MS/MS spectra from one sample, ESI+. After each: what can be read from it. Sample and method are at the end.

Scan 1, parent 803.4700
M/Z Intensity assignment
486.2935 12 C22H40N5O7+
314.1494 12 C17H20N3O3+
298.1765 28
280.1648 37 C14H22N3O3+
185.0922 49 C8H13N2O3+
171.1128 24 C8H15N2O2+
167.0816 49 C8H11N2O2+
157.0973 21 C7H13N2O2+
143.1179 31 C7H15N2O+
126.0218 16
120.0808 77 C8H10N+
86.0965 93 C5H12N+
72.0811 36 C4H10N+
70.0654 100 C4H8N+
Result: Best ion formula, uncertain: C39H63N8O10+. Confidence 0.59. RT = 3.7 min

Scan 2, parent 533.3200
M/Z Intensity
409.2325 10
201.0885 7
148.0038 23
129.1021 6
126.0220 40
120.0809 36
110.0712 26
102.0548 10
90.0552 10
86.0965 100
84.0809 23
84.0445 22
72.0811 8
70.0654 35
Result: Low-mass fragments fit 120.0809 C8H10N+, 110.0712 C5H8N3+, 102.0548 C4H8NO2+, 90.0552 C3H8NO2+, 86.0965 C5H12N+, 84.0809 C5H10N+, 84.0445 C4H6NO+, 72.0811 C4H10N+, 70.0654 C4H8N+. No confident formula. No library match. RT = 3.7 min

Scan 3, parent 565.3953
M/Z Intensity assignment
565.3969 100 C30H53N4O6+ precursor
379.1328 4
182.2240 4
175.1187 24 C6H15N4O2+
158.0925 22 C6H12N3O2+
120.0810 15 C8H10N+
112.0873 6 C5H10N3+
110.0716 4 C5H8N3+
86.0966 46 C5H12N+
84.0808 4 C5H10N+
72.0810 16 C4H10N+
70.0655 58 C4H8N+
Result: [M+H]+ of C30H52N4O6; a weak lead is Arg-CA, CC(CCC(=O)NC(CCCNC(=N)N)C(=O)O)C1CCC2C3C(O)CC4CC(O)CCC4(C)C3CC(O)C12C or something close to it. Likely class: Steroids and steroid derivatives. Confidence 0.63. RT = 3.7 min

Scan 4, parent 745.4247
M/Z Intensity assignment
315.1658 13
297.1559 18
287.1722 10
272.1759 48 C16H22N3O+
269.1603 17
255.1492 25 C16H19N2O+
227.1540 12 C15H19N2+
200.1433 17 C14H18N+
187.0865 18 C11H11N2O+
173.1282 11 C8H17N2O2+
170.0603 11 C11H8NO+
159.0919 48 C10H11N2+
86.0965 100 C5H12N+
70.0655 15 C4H8N+
Result: Best ion formula, uncertain: C36H57N8O9+. Confidence 0.53. RT = 3.7 min

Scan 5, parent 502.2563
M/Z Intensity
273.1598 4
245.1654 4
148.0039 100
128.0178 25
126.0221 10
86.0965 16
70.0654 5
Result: Low-mass fragments fit 86.0965 C5H12N+, 70.0654 C4H8N+. No confident formula. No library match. RT = 3.7 min

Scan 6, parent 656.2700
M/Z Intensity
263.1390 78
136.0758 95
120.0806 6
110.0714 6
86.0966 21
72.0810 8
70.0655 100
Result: Low-mass fragments fit 136.0758 C8H10NO+, 120.0806 C8H10N+, 110.0714 C5H8N3+, 86.0966 C5H12N+, 72.0810 C4H10N+, 70.0655 C4H8N+. No confident formula. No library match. RT = 3.7 min

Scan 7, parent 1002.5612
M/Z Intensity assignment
373.1877 14
297.1557 8
272.1756 9 C16H22N3O+
187.1080 9 C8H15N2O3+
159.1129 9 C7H15N2O2+
159.0919 100 C10H11N2+
86.0965 31 C5H12N+
72.0811 4 C4H10N+
70.0654 16 C4H8N+
Result: [M+H]+ of C47H75N11O13; a weak lead is CCC(C)C(NC(=O)C(Cc1c[nH]c2ccccc12)NC(=O)C(C)NC(=O)C(CC(C)C)NC(=O)C(CC(C)C)NC(=O)C(N)CO)C(=O)NC(C(=O)NC(CCC(N)=O)C(=O)NC(C)C(=O)O)C(C)O or something close to it. Confidence 0.51. RT = 3.7 min

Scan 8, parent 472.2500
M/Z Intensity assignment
347.1609 28
303.1705 20
180.1021 100 C10H14NO2+
168.0656 6 C8H10NO3+
131.0705 11 C6H11O3+
124.0758 7 C7H10NO+
86.0965 23 C5H12N+
70.0654 6 C4H8N+
59.0496 10 C3H7O+
Result: Best ion formula, uncertain: C25H39NNaO4S+. Another ion of the same compound would help confirm this. Confidence 0.82. RT = 3.7 min

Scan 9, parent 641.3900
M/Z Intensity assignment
314.1707 35 C14H24N3O5+
296.1602 22 C14H22N3O4+
286.1750 7
268.1661 9 C13H22N3O3+
229.1546 28 C11H21N2O3+
201.0873 11 C8H13N2O4+
183.0767 8 C8H11N2O3+
129.1027 6
120.0806 6 C8H10N+
86.0966 100 C5H12N+
74.0604 7 C3H8NO+
72.0810 12 C4H10N+
70.0655 41 C4H8N+
Result: Best ion formula, uncertain: C30H53N6O9+. Confidence 0.81. RT = 3.8 min

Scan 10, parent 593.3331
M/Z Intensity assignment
593.3340 15 C33H45N4O6+ precursor
469.2584 6 C28H37O6+ (loss of C5H8N4)
468.2485 11 C26H34N3O5+ (loss of C7H11NO)
345.1756 12
344.1725 100 C19H24N2O4+•
343.1655 44 C19H23N2O4+
285.1592 8 C17H21N2O2+
86.0965 9 C5H12N+
Result: C33H45N4O6+; most likely C33H44N4O6 as [M+H]+. No structure assigned. Likely class: Tetrapyrroles and derivatives. Confidence 0.74. RT = 3.8 min.
Ranked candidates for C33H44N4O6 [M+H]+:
CCC1=C(C)C(Cc2[nH]c(C=C3N=C(CC4NC(=O)C(C)C4CC)C(C)=C3CCC(=O)O)c(CCC(=O)O)c2C)NC1=O (in silico) 0.16
none of these 0.84

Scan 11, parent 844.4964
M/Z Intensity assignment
297.1569 19
286.1541 56 C16H20N3O2+
272.1757 7 C16H22N3O+
258.1607 9 C15H20N3O+
187.0865 25 C11H11N2O+
184.0716 9 C7H10N3O3+
173.1285 7 C8H17N2O2+
159.0919 29 C10H11N2+
132.0808 8 C9H10N+
127.0865 50 C6H11N2O+
120.0810 9 C8H10N+
86.0965 100 C5H12N+
72.0812 56 C4H10N+
70.0655 53 C4H8N+
Result: Best ion formula, uncertain: C41H66N9O10+. Likely class: Polypeptides. A better scan would help confirm this. Confidence 0.87. RT = 3.8 min

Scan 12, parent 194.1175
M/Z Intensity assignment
194.1177 100 C11H16NO2+ precursor
179.0853 3
135.0440 69 C8H7O2+ (loss of C3H9N)
107.0488 3 C7H7O+ (loss of C4H9NO)
58.0656 20 C3H8N+ (loss of C8H8O2)
Result: [M]+ of C11H16NO2; best candidate, uncertain: (4-carboxyphenyl)methyl-trimethylazanium, C[N+](C)(C)Cc1ccc(C(=O)O)cc1. Confidence 0.58. RT = 3.8 min.
Ranked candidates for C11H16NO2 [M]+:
(4-carboxyphenyl)methyl-trimethylazanium, C[N+](C)(C)Cc1ccc(C(=O)O)cc1 0.58
(3-carboxyphenyl)methyl-trimethylazanium, C[N+](C)(C)Cc1cccc(C(=O)O)c1 0.06
none of these 0.36

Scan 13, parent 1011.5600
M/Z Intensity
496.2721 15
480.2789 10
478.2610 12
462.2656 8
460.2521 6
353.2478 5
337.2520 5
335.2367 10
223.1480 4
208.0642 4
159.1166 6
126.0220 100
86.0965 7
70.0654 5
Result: Low-mass fragments fit 159.1166 C12H15+, 86.0965 C5H12N+. No confident formula. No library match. RT = 3.8 min

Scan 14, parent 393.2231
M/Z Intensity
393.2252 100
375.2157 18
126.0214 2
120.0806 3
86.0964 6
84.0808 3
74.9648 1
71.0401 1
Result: Low-mass fragments fit 120.0806 C8H10N+, 86.0964 C5H12N+, 84.0808 C5H10N+. No confident formula. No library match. RT = 3.8 min

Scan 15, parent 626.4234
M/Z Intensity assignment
626.4249 8 C30H56N7O7+ precursor
229.1550 8 C11H21N2O3+
227.1757 21 C12H23N2O2+
216.1347 9 C9H18N3O3+
198.1237 9 C9H16N3O2+
185.1288 10 C9H17N2O2+
183.1492 8 C10H19N2O+
157.1328 10 C8H17N2O+
120.0808 38 C8H10N+
115.0866 30 C5H11N2O+
86.0965 100 C5H12N+
84.0810 11 C5H10N+
72.0810 25 C4H10N+
70.0654 52 C4H8N+
Result: Ion formula C30H56N7O7+; adduct and structure open. Likely class: Carboxylic acids and derivatives. A better scan would help confirm this. Confidence 0.95. RT = 3.8 min

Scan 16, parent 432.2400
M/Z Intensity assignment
432.2390 22 C21H38NO6S+ precursor
414.2305 27 C21H36NO5S+ (loss of H2O)
293.2104 100 C18H29O3+ (loss of C3H9NO3S)
211.1328 19 C12H19O3+
204.1064 10
173.1173 22 C9H17O3+
151.1118 20 C10H15O+
147.1172 11 C11H15+
139.1116 22 C9H15O+
109.1010 18 C8H13+
86.0967 23 C5H12N+
81.0699 19 C6H9+
69.0702 10 C5H9+
67.0546 10 C5H7+
Result: Best ion formula, uncertain: C21H38NO6S+. Another ion of the same compound would help confirm this. Confidence 0.66. RT = 3.8 min

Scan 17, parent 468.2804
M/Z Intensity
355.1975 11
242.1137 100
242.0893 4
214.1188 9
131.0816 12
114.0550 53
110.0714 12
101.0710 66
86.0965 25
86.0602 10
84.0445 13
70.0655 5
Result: Low-mass fragments fit 131.0816 C5H11N2O2+, 114.0550 C5H8NO2+, 110.0714 C5H8N3+, 101.0710 C4H9N2O+, 86.0965 C5H12N+, 86.0602 C4H8NO+, 84.0445 C4H6NO+. No confident formula. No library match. RT = 3.9 min

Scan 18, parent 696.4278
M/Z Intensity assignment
355.1974 49
327.2036 7 C15H27N4O4+
242.1137 100 C10H16N3O4+
229.1546 18 C11H21N2O3+
214.1191 9 C9H16N3O3+
131.0815 7 C5H11N2O2+
120.0807 10 C8H10N+
114.0551 43 C5H8NO2+
101.0710 45 C4H9N2O+
86.0965 20 C5H12N+
84.0445 14 C4H6NO+
70.0655 28 C4H8N+
Result: Best ion formula, uncertain: C33H58N7O9+. Confidence 0.69. RT = 3.9 min

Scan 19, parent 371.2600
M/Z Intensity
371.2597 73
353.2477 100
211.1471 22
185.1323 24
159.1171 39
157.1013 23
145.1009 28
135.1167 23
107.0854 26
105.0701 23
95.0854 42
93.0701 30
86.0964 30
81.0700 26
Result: Low-mass fragments fit 159.1171 C12H15+, 157.1013 C12H13+, 145.1009 C11H13+, 135.1167 C10H15+, 107.0854 C8H11+, 105.0701 C8H9+, 95.0854 C7H11+, 93.0701 C7H9+, 86.0964 C5H12N+, 81.0700 C6H9+. No confident formula. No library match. RT = 3.9 min

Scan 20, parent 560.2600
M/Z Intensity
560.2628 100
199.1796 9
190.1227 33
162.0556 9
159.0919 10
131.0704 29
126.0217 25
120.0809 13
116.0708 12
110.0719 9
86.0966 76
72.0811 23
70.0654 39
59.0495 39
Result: Low-mass fragments fit 159.0919 C10H11N2+, 131.0704 C6H11O3+, 120.0809 C8H10N+, 116.0708 C5H10NO2+, 86.0966 C5H12N+, 72.0811 C4H10N+, 70.0654 C4H8N+, 59.0495 C3H7O+. Candidate ion formulas, none certain: C28H38N3O9+ (score 0.15, explains 80%). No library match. RT = 3.9 min

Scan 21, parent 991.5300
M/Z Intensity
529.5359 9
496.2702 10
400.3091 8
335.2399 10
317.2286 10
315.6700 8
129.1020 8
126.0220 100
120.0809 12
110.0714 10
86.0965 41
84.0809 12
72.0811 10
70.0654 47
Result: Low-mass fragments fit 120.0809 C8H10N+, 110.0714 C5H8N3+, 86.0965 C5H12N+, 84.0809 C5H10N+, 72.0811 C4H10N+, 70.0654 C4H8N+. No confident formula. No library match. RT = 3.9 min

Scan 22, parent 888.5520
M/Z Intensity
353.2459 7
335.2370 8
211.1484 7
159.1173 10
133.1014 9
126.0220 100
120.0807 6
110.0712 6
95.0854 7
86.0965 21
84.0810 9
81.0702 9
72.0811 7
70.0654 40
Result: Low-mass fragments fit 159.1173 C12H15+, 133.1014 C10H13+, 120.0807 C8H10N+, 110.0712 C5H8N3+, 95.0854 C7H11+, 86.0965 C5H12N+, 84.0810 C5H10N+, 81.0702 C6H9+, 72.0811 C4H10N+, 70.0654 C4H8N+. No confident formula. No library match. RT = 3.9 min

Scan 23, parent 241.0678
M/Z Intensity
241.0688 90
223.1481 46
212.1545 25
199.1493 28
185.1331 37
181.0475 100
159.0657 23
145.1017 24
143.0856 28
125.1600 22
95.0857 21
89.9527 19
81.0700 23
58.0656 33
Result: Ion formula C9H14NaO6+; adduct and structure open. A better scan would help confirm this. RT = 3.9 min

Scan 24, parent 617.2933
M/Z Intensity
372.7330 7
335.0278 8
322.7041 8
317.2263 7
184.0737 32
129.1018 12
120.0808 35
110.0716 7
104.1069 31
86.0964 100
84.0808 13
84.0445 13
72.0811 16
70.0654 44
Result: Low-mass fragments fit 120.0808 C8H10N+, 104.1069 C5H14NO+, 86.0964 C5H12N+, 84.0808 C5H10N+, 84.0445 C4H6NO+, 72.0811 C4H10N+, 70.0654 C4H8N+. No confident formula. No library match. RT = 3.9 min

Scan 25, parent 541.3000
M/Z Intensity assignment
426.2384 14 C24H32N3O4+ (loss of C5H9NO2)
279.1699 65 C15H23N2O3+
263.1383 33 C14H19N2O3+
251.1753 100 C14H23N2O2+
207.1489 9 C12H19N2O+
149.9993 86
148.0039 71
140.1070 9 C8H14NO+
138.0915 96 C8H12NO+
122.0599 10 C7H8NO+
120.0806 53 C8H10N+
116.0705 52 C5H10NO2+
86.0966 40 C5H12N+
70.0655 37 C4H8N+
Result: C29H41N4O6+; most likely C29H40N4O6 as [M+H]+. No structure assigned. Confidence 0.71. RT = 3.9 min

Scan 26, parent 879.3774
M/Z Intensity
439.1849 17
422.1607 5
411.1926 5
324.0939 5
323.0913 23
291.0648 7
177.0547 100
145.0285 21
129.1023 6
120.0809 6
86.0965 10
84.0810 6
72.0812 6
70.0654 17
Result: Low-mass fragments fit 120.0809 C8H10N+, 86.0965 C5H12N+, 84.0810 C5H10N+, 72.0812 C4H10N+, 70.0654 C4H8N+. No confident formula. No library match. RT = 4.0 min

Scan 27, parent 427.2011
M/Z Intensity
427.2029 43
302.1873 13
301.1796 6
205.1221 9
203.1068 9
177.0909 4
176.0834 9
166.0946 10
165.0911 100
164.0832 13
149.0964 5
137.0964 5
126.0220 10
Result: Candidate ion formulas, none certain: C19H31N4O5S+ (score 0.10, explains 100%). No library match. RT = 4.1 min

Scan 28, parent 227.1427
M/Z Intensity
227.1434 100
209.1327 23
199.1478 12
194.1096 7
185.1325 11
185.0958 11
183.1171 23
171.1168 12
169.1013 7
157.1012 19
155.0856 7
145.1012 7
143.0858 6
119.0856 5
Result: Neutral losses: H2O to 209.1327, CO to 199.1478, C2H2O to 185.1325, C3H6 to 185.0958. Low-mass fragments fit 171.1168 C13H15+, 169.1013 C13H13+, 157.1012 C12H13+, 155.0856 C12H11+, 145.1012 C11H13+, 143.0858 C11H11+, 119.0856 C9H11+. No confident formula. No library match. RT = 4.1 min

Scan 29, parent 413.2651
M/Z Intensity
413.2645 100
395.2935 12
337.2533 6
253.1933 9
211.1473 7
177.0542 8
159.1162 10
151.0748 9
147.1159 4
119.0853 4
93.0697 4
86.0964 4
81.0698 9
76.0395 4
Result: Low-mass fragments fit 159.1162 C12H15+, 119.0853 C9H11+, 93.0697 C7H9+, 86.0964 C5H12N+, 81.0698 C6H9+, 76.0395 C2H6NO2+. No confident formula. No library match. RT = 4.1 min

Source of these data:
Species: Mus musculus
Instrument: Q Exactive
Method: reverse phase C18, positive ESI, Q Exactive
Extract: methanol-water (1:1)
Project: ABX 3D Mouse Plates 1-16
